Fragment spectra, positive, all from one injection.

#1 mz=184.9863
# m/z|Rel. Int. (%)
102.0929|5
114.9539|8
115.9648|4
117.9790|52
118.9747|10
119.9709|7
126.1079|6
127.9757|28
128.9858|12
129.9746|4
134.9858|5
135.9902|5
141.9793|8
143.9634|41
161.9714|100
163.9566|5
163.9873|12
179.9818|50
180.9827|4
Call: Reads as inorganic or metal-containing ion. Elutes at 780 s.

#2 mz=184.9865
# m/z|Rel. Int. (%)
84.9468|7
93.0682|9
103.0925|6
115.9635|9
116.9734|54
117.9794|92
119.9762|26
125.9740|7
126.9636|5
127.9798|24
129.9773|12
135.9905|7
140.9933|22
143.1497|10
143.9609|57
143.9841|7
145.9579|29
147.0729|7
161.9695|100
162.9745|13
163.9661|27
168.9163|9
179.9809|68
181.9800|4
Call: Reads as inorganic or metal-containing ion. Elutes at 780 s.

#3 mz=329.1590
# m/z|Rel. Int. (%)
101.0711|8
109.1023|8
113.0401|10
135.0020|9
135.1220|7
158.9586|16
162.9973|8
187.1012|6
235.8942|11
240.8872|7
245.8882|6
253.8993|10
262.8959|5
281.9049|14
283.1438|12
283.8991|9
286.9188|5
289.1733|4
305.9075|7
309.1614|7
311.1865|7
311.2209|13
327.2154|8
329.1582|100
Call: Small ions: 109.1023 C8H13+, 101.0711 C4H9N2O+. Formula: undetermined. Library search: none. Elutes at 786 s.

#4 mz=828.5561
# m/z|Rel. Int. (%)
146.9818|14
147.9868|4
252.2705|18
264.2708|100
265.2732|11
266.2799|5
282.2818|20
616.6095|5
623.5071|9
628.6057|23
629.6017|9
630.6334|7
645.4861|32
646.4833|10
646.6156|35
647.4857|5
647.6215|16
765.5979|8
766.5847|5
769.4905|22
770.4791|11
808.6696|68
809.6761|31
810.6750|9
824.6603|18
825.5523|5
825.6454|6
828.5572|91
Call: Tentative composition C46H80NNaO8P+. Elutes at 793 s.

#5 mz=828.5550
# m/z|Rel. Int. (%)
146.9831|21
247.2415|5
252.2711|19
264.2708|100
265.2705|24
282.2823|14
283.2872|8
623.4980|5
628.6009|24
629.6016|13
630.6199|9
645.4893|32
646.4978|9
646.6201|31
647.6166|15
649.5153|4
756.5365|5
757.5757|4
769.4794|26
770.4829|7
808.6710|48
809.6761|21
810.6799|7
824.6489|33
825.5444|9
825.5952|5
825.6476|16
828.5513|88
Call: C46H80NNaO8P+; most likely C46H80NO8P as [M+Na]+. No structure assigned. Elutes at 794 s.

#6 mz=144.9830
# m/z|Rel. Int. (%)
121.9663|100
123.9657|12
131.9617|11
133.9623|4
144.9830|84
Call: Reads as inorganic or metal-containing ion. Elutes at 803 s.

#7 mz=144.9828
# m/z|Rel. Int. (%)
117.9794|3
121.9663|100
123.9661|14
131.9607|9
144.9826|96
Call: Reads as inorganic or metal-containing ion. Elutes at 804 s.

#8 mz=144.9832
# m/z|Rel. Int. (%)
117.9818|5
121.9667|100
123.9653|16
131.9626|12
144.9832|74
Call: Reads as inorganic or metal-containing ion. Elutes at 806 s.

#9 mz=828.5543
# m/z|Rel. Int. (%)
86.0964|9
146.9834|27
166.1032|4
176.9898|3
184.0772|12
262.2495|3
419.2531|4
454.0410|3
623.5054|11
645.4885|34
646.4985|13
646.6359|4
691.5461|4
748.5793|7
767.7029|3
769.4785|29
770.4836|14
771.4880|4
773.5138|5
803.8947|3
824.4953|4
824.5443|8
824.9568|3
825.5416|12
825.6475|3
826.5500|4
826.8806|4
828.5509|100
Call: C46H80NNaO8P+; most likely C46H80NO8P as [M+Na]+. No structure assigned. Class: Glycerophospholipids. Elutes at 807 s.
Peaks:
828.5509 C46H80NNaO8P+ precursor
769.4785 C43H71NaO8P+
262.2495 C16H33NNa+
184.0772 C12H10NO+
86.0964 C5H12N+

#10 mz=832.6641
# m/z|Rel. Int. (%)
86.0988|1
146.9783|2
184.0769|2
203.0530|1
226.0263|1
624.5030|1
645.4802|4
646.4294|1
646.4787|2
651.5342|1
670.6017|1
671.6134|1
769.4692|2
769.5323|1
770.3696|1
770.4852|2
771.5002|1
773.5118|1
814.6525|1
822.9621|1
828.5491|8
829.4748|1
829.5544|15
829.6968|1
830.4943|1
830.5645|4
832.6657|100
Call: Tentative composition C48H91NNaO8+. Elutes at 814 s.

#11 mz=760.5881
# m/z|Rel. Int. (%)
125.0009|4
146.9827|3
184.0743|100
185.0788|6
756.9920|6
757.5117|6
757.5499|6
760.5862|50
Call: Probably PC 34:1, C42H82NO8P, as [M+H]+. A better scan would help confirm this. Elutes at 818 s.
Peaks:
760.5862 C42H83NO8P+ precursor
184.0743 C5H15NO4P+
125.0009 C2H6O4P+

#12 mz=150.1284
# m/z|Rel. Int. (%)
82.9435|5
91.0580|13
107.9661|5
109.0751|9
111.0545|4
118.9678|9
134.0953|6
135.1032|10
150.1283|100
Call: Tentative composition C10H16N+. A better scan would help confirm this. Elutes at 819 s.

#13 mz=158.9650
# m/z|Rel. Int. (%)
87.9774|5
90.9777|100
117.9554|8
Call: Likely salt cluster ion: C2H2O4Na3+. A better scan would help confirm this. Elutes at 819 s.

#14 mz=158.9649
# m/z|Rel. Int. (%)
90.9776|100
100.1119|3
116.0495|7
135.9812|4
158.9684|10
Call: Likely salt cluster ion: C2H2O4Na3+. A better scan would help confirm this. Elutes at 821 s.

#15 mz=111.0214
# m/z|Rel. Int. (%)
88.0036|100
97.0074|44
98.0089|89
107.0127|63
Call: Tentative composition C2H8O3P+. A better scan would help confirm this. Elutes at 823 s.

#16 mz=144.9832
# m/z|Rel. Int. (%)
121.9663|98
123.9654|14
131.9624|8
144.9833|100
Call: Reads as inorganic or metal-containing ion. Elutes at 838 s.

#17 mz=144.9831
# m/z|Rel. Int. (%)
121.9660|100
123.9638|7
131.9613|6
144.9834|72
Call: Reads as inorganic or metal-containing ion. Elutes at 839 s.

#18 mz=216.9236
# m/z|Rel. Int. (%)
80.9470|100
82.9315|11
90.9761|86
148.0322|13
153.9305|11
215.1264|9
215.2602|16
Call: Likely salt cluster ion: C2H2O4ClNa4+. Elutes at 839 s.

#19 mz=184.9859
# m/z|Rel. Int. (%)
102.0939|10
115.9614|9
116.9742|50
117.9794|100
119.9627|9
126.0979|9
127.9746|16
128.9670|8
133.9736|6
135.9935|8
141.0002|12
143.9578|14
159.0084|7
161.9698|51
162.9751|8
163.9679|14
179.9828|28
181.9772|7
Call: Reads as inorganic or metal-containing ion. Elutes at 847 s.

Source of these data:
Organism or sample type: Mus musculus
Instrument: Bruker impact HD (Q-TOF)
Preparation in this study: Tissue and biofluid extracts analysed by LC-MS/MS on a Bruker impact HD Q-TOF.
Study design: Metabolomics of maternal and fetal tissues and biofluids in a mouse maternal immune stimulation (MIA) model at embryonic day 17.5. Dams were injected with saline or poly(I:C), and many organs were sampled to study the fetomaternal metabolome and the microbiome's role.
Sample: time: embryonic day 17.5; material: maternal brain; treatment: poly(I:C) (maternal immune stimulation)
Title: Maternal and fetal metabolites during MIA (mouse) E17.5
Tags: Microbiome, pregnancy, fetomaternal
